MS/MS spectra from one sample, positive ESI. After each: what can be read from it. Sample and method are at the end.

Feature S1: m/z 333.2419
strong (>30%): 333.243 [C21H33O3+ (precursor)] 315.195
medium (5-30%): 287.201 [C19H27O2+ (loss of C2H6O)] 297.185 147.117 [C11H15+] 105.070 [C8H9+] 269.190 [C19H25O+ (loss of C2H8O2)] 251.179 [C19H23+ (loss of C2H10O3)] 145.101 [C11H13+] 133.101 [C10H13+] 107.086 [C8H11+] 95.086 [C7H11+] 81.071 [C6H9+] 303.195 [C19H27O3+ (loss of C2H6)] 159.117 [C12H15+] 285.184 157.101 [C12H13+] 119.086 [C9H11+]
Annotation: C21H33O3+; most likely C21H32O3 as [M+H]+. No structure assigned. Likely class: Steroids and steroid derivatives. Retention time: 3.9 min.
Ranked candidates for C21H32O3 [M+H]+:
- Alfaxalone, CC(=O)C1CCC2C3CCC4CC(O)CCC4(C)C3C(=O)CC12C: 0.14
- 5beta-dihydrodeoxycorticosterone, CC12CCC(=O)CC1CCC1C2CCC2(C)C(C(=O)CO)CCC12: 0.10
- CC(O)C1CCC2C3C(=O)C=C4CC(O)CCC4(C)C3CCC12C: 0.07
- oxymetholone, CC12CC(=CO)C(=O)CC1CCC1C2CCC2(C)C1CCC2(C)O: 0.05
- not listed: 0.64

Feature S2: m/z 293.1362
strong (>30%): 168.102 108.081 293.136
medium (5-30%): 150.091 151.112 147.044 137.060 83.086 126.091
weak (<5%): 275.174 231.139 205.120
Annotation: Best ion formula, uncertain: C14H22NaO5+. A better scan would help confirm this. Some main peaks are unassigned, so the spectrum may be mixed. Retention time: 3.9 min.

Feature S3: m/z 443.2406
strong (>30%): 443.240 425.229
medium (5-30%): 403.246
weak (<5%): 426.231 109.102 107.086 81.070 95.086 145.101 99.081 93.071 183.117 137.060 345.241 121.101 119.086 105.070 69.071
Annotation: C24H36NaO6+; most likely C24H36O6 as [M+Na]+. No structure assigned. Retention time: 4.0 min.

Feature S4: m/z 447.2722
strong (>30%): 447.270 [C24H40NaO6+ (precursor)] 322.085
medium (5-30%): 95.086 [C7H11+] 429.301 107.086 [C8H11+] 121.102 411.289 109.101 [C8H13+] 322.201 119.086 [C9H11+] 81.070 [C6H9+] 145.101 [C11H13+] 133.102 [C10H13+] 135.117 [C10H15+] 147.117 [C11H15+] 393.278 105.070 [C8H9+] 159.117 [C12H15+]
Annotation: C24H40NaO6+; most likely C24H40O6 as [M+Na]+. No structure assigned. Retention time: 4.0 min.

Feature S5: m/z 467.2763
strong (>30%): 139.050 [C6H7N2O2+] 467.276 [C24H39N2O7+ (precursor)]
medium (5-30%): 121.040 [C6H5N2O+] 95.086 [C7H11+] 449.265 [C24H37N2O6+ (loss of H2O)] 109.102 [C8H13+] 71.086 [C5H11+] 81.070 [C6H9+] 99.081 [C6H11O+] 133.101 [C10H13+] 121.101 93.071 [C7H9+] 107.086 [C8H11+] 293.212 [C18H29O3+]
weak (<5%): 159.116 [C12H15+] 151.111 [C10H15O+] 180.102 [C10H14NO2+] 139.112 [C9H15O+]
Annotation: Best ion formula, uncertain: C24H39N2O7+. A better scan would help confirm this. Retention time: 4.0 min.

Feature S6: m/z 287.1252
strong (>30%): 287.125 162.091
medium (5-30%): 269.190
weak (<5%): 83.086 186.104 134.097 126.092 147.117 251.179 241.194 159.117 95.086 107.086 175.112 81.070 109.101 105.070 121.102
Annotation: C15H20NaO4+; most likely C15H20O4 as [M+Na]+. No structure assigned. Retention time: 4.0 min.

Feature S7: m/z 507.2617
strong (>30%): 171.092 [C11H11N2+] 180.102 [C10H14NO2+]
medium (5-30%): 309.160 [C19H21N2O2+] 507.257 [C28H35N4O5+ (precursor)] 382.177 [C21H24N3O4+] 203.081 [C11H11N2O2+] 154.065 [C11H8N+] 235.123 [C16H15N2+] 308.153 [C19H20N2O2+•] 215.082 [C12H11N2O2+] 307.143 434.245 [C26H32N3O3+ (loss of C2H3NO2)] 249.138 [C17H17N2+] 178.087 [C10H12NO2+] 172.095 142.938 83.086 [C6H11+] 166.087 [C9H12NO2+]
Annotation: Best ion formula, uncertain: C28H35N4O5+. Retention time: 4.0 min.

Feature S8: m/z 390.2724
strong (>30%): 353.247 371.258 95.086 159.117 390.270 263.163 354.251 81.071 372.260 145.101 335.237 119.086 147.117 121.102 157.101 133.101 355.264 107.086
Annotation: Best ion formula, uncertain: C24H37O4+. The selected precursor is its M+1 isotope peak. Retention time: 4.0 min.

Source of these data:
Source: Rattus norvegicus
Instrument: Q Exactive
Time: time point 3
Extract: methanol-water methanol-water (1:1)
Sleep: ad libitum
Treatment: prebiotic diet (GOS and polydextrose)
Strain: Sprague Dawley
Latitude and longitude as deposited: 42.06 N, 87.67 W
Method: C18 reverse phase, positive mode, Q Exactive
Material: feces
Data set: ONR Primary - Stool and Plasma
